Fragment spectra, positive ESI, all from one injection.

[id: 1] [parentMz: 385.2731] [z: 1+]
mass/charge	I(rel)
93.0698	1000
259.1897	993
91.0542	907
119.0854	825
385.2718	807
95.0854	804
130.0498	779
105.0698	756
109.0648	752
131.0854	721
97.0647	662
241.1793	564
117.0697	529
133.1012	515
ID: Small ions: 133.1012 C10H13+, 131.0854 C10H11+, 130.0498 C5H8NO3+, 119.0854 C9H11+, 117.0697 C9H9+, 109.0648 C7H9O+, 105.0698 C8H9+, 97.0647 C6H9O+, 95.0854 C7H11+, 93.0698 C7H9+, 91.0542 C7H7+. Possible markers: 91.0542 (benzyl or tropylium). No formula scored well. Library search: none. Elutes at 12.6 min.

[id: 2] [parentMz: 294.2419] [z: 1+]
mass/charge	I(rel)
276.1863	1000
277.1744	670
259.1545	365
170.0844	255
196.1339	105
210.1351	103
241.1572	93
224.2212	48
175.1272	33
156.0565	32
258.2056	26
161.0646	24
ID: The ion is C18H32NO2+. A better scan would help confirm this. Much of the strong signal is not assigned to this ion. Elutes at 12.1 min.

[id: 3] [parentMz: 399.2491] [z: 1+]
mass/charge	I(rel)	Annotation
199.0727	1000	C6H16O5P+
143.0102	452	C2H8O5P+
98.9841	440	H4O4P+
101.0960	255	C6H13O+
111.0440	171	C6H7O2+
124.9995	118	C2H6O4P+
101.0598	114	C5H9O2+
95.0855	63	C7H11+
299.1604	57	C12H28O6P+ (C6H12O lost)
318.2125	43
129.0544	40	C6H9O3+
381.3180	40
213.0532	40
173.0981	38
ID: [M+H]+ of C18H39O7P; best candidate, uncertain: Tri(butoxyethyl)phosphate, CCCCOCCOP(=O)(OCCOCCCC)OCCOCCCC. Likely class: Organic phosphoric acids and derivatives. Elutes at 12.9 min.
Structure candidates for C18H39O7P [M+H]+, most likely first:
Tri(butoxyethyl)phosphate, CCCCOCCOP(=O)(OCCOCCCC)OCCOCCCC 0.53
none of these 0.47

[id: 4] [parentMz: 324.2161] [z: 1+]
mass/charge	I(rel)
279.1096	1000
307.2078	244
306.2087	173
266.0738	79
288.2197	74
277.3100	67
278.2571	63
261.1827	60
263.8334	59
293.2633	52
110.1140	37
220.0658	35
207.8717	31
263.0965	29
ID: Tentative composition C18H30NO4+. A better scan would help confirm this. Much of the strong signal is not assigned to this ion. Elutes at 13.1 min.

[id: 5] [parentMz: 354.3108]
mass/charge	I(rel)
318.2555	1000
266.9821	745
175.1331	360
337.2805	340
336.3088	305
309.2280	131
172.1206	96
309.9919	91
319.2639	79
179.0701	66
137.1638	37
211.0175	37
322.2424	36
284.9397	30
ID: Reads as siloxane background ion. A better scan would help confirm this. Elutes at 12.1 min.

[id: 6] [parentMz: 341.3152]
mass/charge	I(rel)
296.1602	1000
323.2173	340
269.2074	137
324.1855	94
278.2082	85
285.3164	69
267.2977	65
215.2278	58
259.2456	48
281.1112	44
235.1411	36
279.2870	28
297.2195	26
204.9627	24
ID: Tentative composition C20H41N2O2+. A better scan would help confirm this. Much of the strong signal is not assigned to this ion. Elutes at 12.2 min.

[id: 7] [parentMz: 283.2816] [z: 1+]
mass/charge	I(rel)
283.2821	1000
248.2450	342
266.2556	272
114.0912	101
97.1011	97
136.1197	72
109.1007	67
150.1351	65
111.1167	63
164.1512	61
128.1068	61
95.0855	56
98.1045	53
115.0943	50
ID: The ion is C18H36NO+. The selected precursor is its M+1 isotope peak. Elutes at 12.2 min.

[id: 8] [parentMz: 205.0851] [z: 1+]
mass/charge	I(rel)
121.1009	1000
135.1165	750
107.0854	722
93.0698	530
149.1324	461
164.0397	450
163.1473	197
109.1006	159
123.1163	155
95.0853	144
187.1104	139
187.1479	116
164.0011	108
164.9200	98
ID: The ion is C12H13O3+. A better scan would help confirm this. Elutes at 13.2 min.

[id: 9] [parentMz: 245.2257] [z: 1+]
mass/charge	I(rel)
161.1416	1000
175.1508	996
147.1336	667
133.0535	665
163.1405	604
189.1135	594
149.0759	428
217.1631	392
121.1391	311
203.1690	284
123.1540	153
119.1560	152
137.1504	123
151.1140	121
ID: The ion is C18H29+. A better scan would help confirm this. Much of the strong signal is not assigned to this ion. Elutes at 12.5 min.

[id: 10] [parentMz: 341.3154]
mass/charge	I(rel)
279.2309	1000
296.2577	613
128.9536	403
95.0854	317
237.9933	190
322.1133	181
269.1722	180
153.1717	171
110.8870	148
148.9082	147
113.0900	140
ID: Tentative composition C20H41N2O2+. A better scan would help confirm this. Elutes at 13.3 min.

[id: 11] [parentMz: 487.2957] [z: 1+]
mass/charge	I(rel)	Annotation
375.1714	1000	C21H28O4P+ (C8H16 lost)
319.1091	208	C17H20O4P+ (C12H24 lost)
431.2341	128	C25H36O4P+ (C4H8 lost)
ID: [M+H]+ of C29H43O4P; best candidate, uncertain: CC(C)(C)c1cc2c(c(C(C)(C)C)c1)OP(=O)(O)Oc1c(cc(C(C)(C)C)cc1C(C)(C)C)C2. Elutes at 13.3 min.
Structure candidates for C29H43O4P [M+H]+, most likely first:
CC(C)(C)c1cc2c(c(C(C)(C)C)c1)OP(=O)(O)Oc1c(cc(C(C)(C)C)cc1C(C)(C)C)C2 0.54
CC(C)(C)c1ccc2c(C(C)(C)C)c1Cc1c(C(C)(C)C)ccc(c1C(C)(C)C)OP(=O)(O)O2 0.04
COP1(=O)Oc2c(cc(C(C)(C)C)cc2C(C)(C)C)-c2cc(C(C)(C)C)cc(C(C)(C)C)c2O1 0.04
CC(C)(C)c1cc2c(c(C(C)(C)C)c1)Cc1c(cc(C(C)(C)C)cc1C(C)(C)C)OP(=O)(O)O2 0.04
none of these 0.34

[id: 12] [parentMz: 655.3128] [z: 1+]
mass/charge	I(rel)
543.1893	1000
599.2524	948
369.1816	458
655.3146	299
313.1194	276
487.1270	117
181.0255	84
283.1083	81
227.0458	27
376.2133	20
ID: Mass differences fit C4H8 to 599.2524. Formula candidates: C40H44N2NaO5+ (score 0.42, explains 100%). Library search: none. Elutes at 13.0 min.

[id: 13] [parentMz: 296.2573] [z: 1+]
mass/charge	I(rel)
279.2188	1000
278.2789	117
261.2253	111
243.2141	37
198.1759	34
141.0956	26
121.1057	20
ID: The ion is C18H34NO2+. A better scan would help confirm this. Elutes at 12.8 min.

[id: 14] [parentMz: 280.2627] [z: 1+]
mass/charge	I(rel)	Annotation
280.2629	1000	precursor
263.2366	605	C18H31O+ (NH3 lost)
245.2259	506	C18H29+ (H2O + NH3 lost)
109.1011	163	C8H13+ (C10H21NO lost)
95.0855	157	C7H11+ (C11H23NO lost)
123.1167	103	C9H15+ (C9H19NO lost)
149.1322	83	C11H17+ (C7H17NO lost)
161.1321	83
133.1010	76	C10H13+ (C8H21NO lost)
163.1478	75	C12H19+ (C6H15NO lost)
114.0912	74	C6H12NO+ (C12H22 lost)
135.1166	74	C10H15+ (C8H19NO lost)
97.1011	74	C7H13+ (C11H21NO lost)
147.1166	73	C11H15+ (C7H19NO lost)
ID: A weak lead: FA 18:2 amide, C18H33NO, [M+H]+. Elutes at 13.8 min.

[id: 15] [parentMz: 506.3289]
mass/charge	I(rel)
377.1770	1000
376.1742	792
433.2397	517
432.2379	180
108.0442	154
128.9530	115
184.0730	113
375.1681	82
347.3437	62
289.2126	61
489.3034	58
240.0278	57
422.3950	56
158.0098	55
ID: Tentative composition C29H47NO4P+. The selected precursor is its M+2 isotope peak. Elutes at 13.4 min.

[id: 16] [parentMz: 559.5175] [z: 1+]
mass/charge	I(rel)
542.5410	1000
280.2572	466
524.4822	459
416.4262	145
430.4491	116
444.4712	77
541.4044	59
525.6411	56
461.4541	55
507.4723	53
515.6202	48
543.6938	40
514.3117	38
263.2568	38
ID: Tentative composition C36H67N2O2+. A better scan would help confirm this. Much of the strong signal is not assigned to this ion. Elutes at 12.8 min.

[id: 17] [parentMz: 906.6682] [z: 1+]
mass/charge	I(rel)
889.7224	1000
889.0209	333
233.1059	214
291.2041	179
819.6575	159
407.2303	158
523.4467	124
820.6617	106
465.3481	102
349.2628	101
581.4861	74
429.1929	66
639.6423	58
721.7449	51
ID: The ion is C45H96NO16+. A better scan would help confirm this. Elutes at 14.0 min.

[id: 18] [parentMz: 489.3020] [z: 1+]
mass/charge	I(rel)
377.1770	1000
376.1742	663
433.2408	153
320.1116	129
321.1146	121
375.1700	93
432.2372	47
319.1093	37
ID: Tentative composition C29H44O4P+. The selected precursor is its M+2 isotope peak. Elutes at 13.6 min.

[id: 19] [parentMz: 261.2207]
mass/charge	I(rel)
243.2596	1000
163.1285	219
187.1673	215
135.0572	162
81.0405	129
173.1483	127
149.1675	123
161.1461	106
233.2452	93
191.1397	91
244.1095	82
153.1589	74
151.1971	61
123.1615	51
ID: The ion is C18H29O+. A better scan would help confirm this. Much of the strong signal is not assigned to this ion. Elutes at 13.0 min.

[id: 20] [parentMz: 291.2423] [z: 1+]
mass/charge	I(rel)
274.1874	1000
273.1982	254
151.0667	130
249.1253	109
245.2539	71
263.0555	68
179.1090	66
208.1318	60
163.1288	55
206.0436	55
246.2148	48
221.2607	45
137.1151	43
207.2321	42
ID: The ion is C18H31N2O+. A better scan would help confirm this. Much of the strong signal is not assigned to this ion. Elutes at 12.2 min.

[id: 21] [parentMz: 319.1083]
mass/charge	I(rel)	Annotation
263.0464	1000	C12H8FN2O4+ (C4H8 lost)
319.1091	620	precursor
ID: Tentative composition C16H16FN2O4+. A better scan would help confirm this. Elutes at 13.8 min.

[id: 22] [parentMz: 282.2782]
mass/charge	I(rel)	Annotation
282.2788	1000	precursor
247.2417	372	C18H31+ (H2O + NH3 lost)
265.2523	326	C18H33O+ (NH3 lost)
97.1011	151	C7H13+ (C11H23NO lost)
135.1167	126	C10H15+ (C8H21NO lost)
114.0912	121	C6H12NO+ (C12H24 lost)
149.1323	110	C11H17+ (C7H19NO lost)
111.1168	106	C8H15+ (C10H21NO lost)
95.0855	101	C7H11+ (C11H25NO lost)
128.1068	90	C7H14NO+ (C11H22 lost)
109.1011	86	C8H13+ (C10H23NO lost)
121.1011	81	C9H13+ (C9H23NO lost)
163.1478	78
100.0756	68	C5H10NO+ (C13H26 lost)
ID: A weak lead: FA 18:1 amide, C18H35NO, [M+H]+. Elutes at 14.0 min.

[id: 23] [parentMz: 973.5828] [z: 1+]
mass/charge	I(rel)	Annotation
487.3611	1000
375.1627	492
431.2639	351
319.1650	81	C15H28O5P+
486.3592	29
886.5284	26
955.4463	25
262.9726	23
787.9181	22
956.3868	21
ID: Tentative composition C58H87O8P2+. A better scan would help confirm this. Elutes at 13.8 min.
Structure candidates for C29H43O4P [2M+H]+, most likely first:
CC(C)(C)c1cc2c(c(C(C)(C)C)c1)OP(=O)(O)Oc1c(cc(C(C)(C)C)cc1C(C)(C)C)C2 0.30
none of these 0.70

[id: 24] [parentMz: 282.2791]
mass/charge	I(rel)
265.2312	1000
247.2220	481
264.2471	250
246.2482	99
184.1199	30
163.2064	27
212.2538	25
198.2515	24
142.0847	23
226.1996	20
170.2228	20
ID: The ion is C18H36NO+. A better scan would help confirm this. Much of the strong signal is not assigned to this ion. Elutes at 12.8 min.

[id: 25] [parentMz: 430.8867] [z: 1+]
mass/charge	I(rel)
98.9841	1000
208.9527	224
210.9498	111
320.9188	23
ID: Reads as inorganic or metal-containing ion. Elutes at 13.0 min.

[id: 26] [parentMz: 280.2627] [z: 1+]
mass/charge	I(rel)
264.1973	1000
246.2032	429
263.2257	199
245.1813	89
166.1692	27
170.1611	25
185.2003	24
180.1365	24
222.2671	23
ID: Tentative composition C18H34NO+. Much of the strong signal is not assigned to this ion. Elutes at 13.0 min.

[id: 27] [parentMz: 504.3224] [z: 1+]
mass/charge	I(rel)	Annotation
375.1710	1000	C21H28O4P+ (C8H19N lost)
431.2333	626	C25H36O4P+ (C4H11N lost)
487.2972	162	C29H44O4P+ (NH3 lost)
319.1093	40
ID: Tentative composition C29H47NO4P+. Elutes at 13.3 min.
Structure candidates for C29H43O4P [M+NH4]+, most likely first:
CC(C)(C)c1cc2c(c(C(C)(C)C)c1)OP(=O)(O)Oc1c(cc(C(C)(C)C)cc1C(C)(C)C)C2 0.47
none of these 0.53

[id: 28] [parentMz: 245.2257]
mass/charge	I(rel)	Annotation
245.2261	1000	precursor
182.0725	177
181.0646	92
161.1323	72	C12H17+ (C6H12 lost)
133.1011	67	C10H13+ (C8H16 lost)
147.1167	64	C11H15+ (C7H14 lost)
175.1480	49	C13H19+ (C5H10 lost)
119.0855	38	C9H11+ (C9H18 lost)
189.1634	37	C14H21+ (C4H8 lost)
217.0408	36
163.1479	36	C12H19+ (C6H10 lost)
121.1010	30	C9H13+ (C9H16 lost)
149.1325	28	C11H17+ (C7H12 lost)
135.1166	22	C10H15+ (C8H14 lost)
ID: Tentative composition C18H29+. May be an in-source fragment. Elutes at 13.7 min.

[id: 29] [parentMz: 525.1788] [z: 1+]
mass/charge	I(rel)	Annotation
337.0228	1000	C11H15O8P2+ (C14H20 lost)
413.0538	756	C17H19O8P2+ (C8H16 lost)
469.1159	750	C21H27O8P2+ (C4H8 lost)
147.1165	220	C11H15+
239.0463	170	C11H12O4P+
525.1737	116	precursor
141.0697	98	C11H9+
159.0802	75	C11H11O+
227.0459	48	C10H12O4P+
163.0160	43	C5H8O4P+
175.0144	42	C6H8O4P+
133.0991	25
193.0125	23
108.9955	22
ID: Tentative composition C25H35O8P2+. Elutes at 12.1 min.
Structure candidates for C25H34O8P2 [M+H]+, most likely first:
CC(C)(C)c1ccc(OP2(=O)OCC3(COP(=O)(Oc4ccccc4)OC3)CO2)c(C(C)(C)C)c1 (in silico) 0.13
none of these 0.87

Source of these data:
Source: Mus musculus
Acquired on: LTQ Orbitrap Velos
Extract: MPLEx chloroform/methanol, lipid phase
Treatment: West Nile virus E218A mutant
Method: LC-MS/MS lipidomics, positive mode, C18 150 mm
Strain: C57BL/6J
Time: 2 days
Material: brain cortex
Data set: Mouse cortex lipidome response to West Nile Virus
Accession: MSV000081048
